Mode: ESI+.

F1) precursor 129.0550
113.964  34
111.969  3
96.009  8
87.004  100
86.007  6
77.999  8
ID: Best ion formula, uncertain: C6H9O3+. This spectrum alone may not be enough to confirm it. Some main peaks are unassigned, so the spectrum may be mixed. It comes off at 498 s.

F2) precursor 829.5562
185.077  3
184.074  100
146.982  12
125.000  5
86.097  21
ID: Best ion formula, uncertain: C46H80NNaO8P+. Likely class: Glycerophospholipids. The selected precursor is its M+1 isotope peak. It comes off at 428 s.

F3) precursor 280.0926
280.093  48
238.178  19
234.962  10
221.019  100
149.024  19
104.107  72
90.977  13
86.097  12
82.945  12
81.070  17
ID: [M+Na]+ of C8H20NO6P; probably Glycero-3-phosphocholine, C[N+](C)(C)CCOP(=O)([O-])OCC(O)CO or a near isomer. Likely class: Glycerophospholipids. It comes off at 206 s.
Peak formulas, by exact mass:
- m/z 81.070 C6H9+
- m/z 86.097 C5H12N+
- m/z 104.107 C5H14NO+
- m/z 221.019 C5H11NaO6P+
- m/z 280.093 C8H20NNaO6P+ (precursor)
Possible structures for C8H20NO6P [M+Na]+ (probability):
- Glycero-3-phosphocholine, C[N+](C)(C)CCOP(=O)([O-])OCC(O)CO (35%)
- beta-glycerylphosphocholine, C[N+](C)(C)CCOP(=O)([O-])OC(CO)CO (5%)
- something else (60%)

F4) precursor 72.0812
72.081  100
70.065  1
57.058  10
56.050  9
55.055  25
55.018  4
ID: Composition C4H10N+; not identified further. It comes off at 279 s.
Peak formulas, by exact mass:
- m/z 55.055 C4H7+
- m/z 56.050 C3H6N+
- m/z 72.081 C4H10N+ (precursor)

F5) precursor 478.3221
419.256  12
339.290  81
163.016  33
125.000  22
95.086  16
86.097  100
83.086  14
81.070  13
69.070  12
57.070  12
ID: By mass alone: 95.086 C7H11+, 86.097 C5H12N+, 83.086 C6H11+, 81.070 C6H9+, 69.070 C5H9+, 57.070 C4H9+. No confident formula. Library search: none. It comes off at 306 s.

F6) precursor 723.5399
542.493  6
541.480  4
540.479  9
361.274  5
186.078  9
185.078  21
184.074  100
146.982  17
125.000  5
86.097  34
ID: Best ion formula, uncertain: C39H77N2NaO6P+. It comes off at 338 s.
Peak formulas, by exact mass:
- m/z 86.097 C5H12N+
- m/z 146.982 C2H5NaO4P+

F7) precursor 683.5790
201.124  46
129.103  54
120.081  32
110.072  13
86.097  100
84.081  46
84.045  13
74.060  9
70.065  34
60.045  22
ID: By mass alone: 129.103 C6H13N2O+, 120.081 C8H10N+, 86.097 C5H12N+, 84.081 C5H10N+, 84.045 C4H6NO+, 74.060 C3H8NO+, 70.065 C4H8N+, 60.045 C2H6NO+. Commonly read as 120.081 (phenylalanine immonium), 86.097 (leucine or isoleucine immonium), 84.081 (lysine or pipecolate immonium), though other structures fit. No confident formula. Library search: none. It comes off at 246 s.

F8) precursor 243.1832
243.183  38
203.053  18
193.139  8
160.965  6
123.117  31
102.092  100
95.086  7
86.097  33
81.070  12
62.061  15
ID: By mass alone: 123.117 C9H15+, 102.092 C5H12NO+, 95.086 C7H11+, 86.097 C5H12N+, 81.070 C6H9+, 62.061 C2H8NO+. Commonly read as 86.097 (leucine or isoleucine immonium), though other structures fit. No confident formula. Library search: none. It comes off at 103 s.

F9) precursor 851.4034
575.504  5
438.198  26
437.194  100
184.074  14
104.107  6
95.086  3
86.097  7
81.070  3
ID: Best ion formula, uncertain: C48H60NaO12+. It comes off at 289 s.
Peak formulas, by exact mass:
- m/z 184.074 C9H12O4+•
- m/z 437.194 C24H30NaO6+

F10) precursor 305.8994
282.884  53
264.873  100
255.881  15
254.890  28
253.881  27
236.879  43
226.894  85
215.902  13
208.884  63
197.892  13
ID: Likely inorganic or metal-containing ion. It comes off at 501 s.

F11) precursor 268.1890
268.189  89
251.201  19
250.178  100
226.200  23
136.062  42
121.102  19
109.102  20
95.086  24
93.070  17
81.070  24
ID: Precursor loses H2O to 250.178. By mass alone: 95.086 C7H11+, 81.070 C6H9+. No confident formula. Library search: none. It comes off at 249 s.

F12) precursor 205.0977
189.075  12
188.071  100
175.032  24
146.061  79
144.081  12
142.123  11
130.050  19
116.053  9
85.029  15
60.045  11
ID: [M+H]+ of C11H12N2O2; best candidate, uncertain: Tryptophan, NC(Cc1c[nH]c2ccccc12)C(=O)O. Likely class: Indoles and derivatives. It comes off at 104 s.
Peak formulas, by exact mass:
- m/z 60.045 C2H6NO+
- m/z 85.029 C4H5O2+
- m/z 144.081 C10H10N+
- m/z 146.061 C9H8NO+
- m/z 188.071 C11H10NO2+
Possible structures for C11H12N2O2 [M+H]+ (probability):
- Tryptophan, NC(Cc1c[nH]c2ccccc12)C(=O)O (52%)
- 2-(1H-indol-3-ylmethylamino)acetic acid, O=C(O)CNCc1c[nH]c2ccccc12 (3%)
- something else (45%)

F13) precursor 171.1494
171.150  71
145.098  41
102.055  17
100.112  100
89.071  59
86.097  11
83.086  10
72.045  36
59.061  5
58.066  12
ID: Likely formula C9H18N2O ([M+H]+, ion C9H19N2O+). It comes off at 457 s.
Peak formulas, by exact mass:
- m/z 58.066 C3H8N+
- m/z 59.061 C2H7N2+
- m/z 72.045 C3H6NO+
- m/z 83.086 C6H11+
- m/z 86.097 C5H12N+
- m/z 89.071 C3H9N2O+
- m/z 100.112 C6H14N+
- m/z 171.150 C9H19N2O+ (precursor)
Possible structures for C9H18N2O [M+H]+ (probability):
- 3-amino-N-cyclohexylpropanamide, NCCC(=O)NC1CCCCC1 (4%)
- 1-Cyclohexyl-3-ethylurea, CCNC(=O)NC1CCCCC1 (4%)
- 2-amino-N-cyclohexylpropanamide, CC(N)C(=O)NC1CCCCC1 (3%)
- something else (89%)

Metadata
Sample origin: Mus musculus
MS platform: Q Exactive
Preparation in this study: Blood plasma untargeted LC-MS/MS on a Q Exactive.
Material: blood plasma
Time: 10 weeks
Study: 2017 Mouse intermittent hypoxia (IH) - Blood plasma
